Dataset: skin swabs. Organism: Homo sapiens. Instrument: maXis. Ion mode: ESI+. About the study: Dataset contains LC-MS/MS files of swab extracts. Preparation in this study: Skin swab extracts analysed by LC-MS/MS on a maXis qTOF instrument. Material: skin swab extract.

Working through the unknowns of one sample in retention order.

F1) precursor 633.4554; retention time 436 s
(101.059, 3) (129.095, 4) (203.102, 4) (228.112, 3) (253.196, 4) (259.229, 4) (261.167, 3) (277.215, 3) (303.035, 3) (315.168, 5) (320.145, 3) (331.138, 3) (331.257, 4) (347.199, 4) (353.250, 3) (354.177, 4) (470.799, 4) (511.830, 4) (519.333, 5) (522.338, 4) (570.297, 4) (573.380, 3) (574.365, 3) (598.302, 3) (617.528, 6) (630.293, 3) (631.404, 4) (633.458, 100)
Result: Ion formula probably C32H66NaO10+. Another ion of the same compound would help confirm this.

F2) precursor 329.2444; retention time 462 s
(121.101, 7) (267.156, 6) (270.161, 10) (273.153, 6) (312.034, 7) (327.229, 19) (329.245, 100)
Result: The ion is C20H34NaO2+. Another ion of the same compound would help confirm this.

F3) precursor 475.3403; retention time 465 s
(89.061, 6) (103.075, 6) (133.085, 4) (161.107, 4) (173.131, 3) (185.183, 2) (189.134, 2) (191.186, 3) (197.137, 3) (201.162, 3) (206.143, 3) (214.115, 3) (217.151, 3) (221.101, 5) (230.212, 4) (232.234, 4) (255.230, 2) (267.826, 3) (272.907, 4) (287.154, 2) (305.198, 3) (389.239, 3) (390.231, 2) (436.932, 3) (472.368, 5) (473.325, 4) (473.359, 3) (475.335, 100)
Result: The ion is C27H48NaO5+. Another ion of the same compound would help confirm this.

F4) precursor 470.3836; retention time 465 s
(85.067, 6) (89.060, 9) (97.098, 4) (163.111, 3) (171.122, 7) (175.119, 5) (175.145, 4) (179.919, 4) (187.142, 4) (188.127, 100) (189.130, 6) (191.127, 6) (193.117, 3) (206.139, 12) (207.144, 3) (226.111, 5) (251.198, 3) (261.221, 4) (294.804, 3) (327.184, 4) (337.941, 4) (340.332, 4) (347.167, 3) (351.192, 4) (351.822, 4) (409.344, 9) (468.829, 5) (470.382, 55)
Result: Ion formula probably C27H52NO5+.
Assigned peaks: m/z 188.127 C9H18NO3+; m/z 191.127 C9H19O4+; m/z 206.139 C9H20NO4+; m/z 470.382 C27H52NO5+ (precursor)

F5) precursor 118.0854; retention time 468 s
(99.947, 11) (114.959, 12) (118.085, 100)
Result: Ion formula probably C5H12NO2+. This scan alone may not settle the call.

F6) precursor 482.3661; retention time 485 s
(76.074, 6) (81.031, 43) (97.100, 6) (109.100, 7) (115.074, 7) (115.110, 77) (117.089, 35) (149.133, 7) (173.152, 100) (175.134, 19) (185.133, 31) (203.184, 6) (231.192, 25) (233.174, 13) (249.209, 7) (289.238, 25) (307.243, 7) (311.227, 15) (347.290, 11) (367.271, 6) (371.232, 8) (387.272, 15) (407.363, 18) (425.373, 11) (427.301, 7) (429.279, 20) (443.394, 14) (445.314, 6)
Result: Low-mass fragments fit 149.133 C11H17+, 97.100 C7H13+. No formula scored well. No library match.

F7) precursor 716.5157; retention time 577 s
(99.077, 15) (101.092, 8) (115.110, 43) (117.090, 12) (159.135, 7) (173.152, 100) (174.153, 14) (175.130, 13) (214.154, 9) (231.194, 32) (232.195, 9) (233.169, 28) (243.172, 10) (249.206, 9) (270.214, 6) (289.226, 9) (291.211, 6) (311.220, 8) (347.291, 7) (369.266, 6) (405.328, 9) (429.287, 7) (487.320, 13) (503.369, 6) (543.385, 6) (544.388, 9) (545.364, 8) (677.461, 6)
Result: Ion formula probably C35H74NO13+. This spectrum alone may not be enough to confirm it.
Possible structures for C35H70O13 [M+NH4]+ (probability): 26% CCCCCCCCCCCCCOCCOCCOCCOCCOCCOCCOCCOCCOCCOCCOCC(=O)O; 74% not listed
Assigned peaks: m/z 115.110 C7H15O+; m/z 117.090 C6H13O2+; m/z 173.152 C10H21O2+; m/z 231.194 C13H27O3+; m/z 243.172 C17H23O+; m/z 249.206 C13H29O4+; m/z 291.211 C22H27+; m/z 311.220 C18H31O4+; m/z 347.291 C23H39O2+
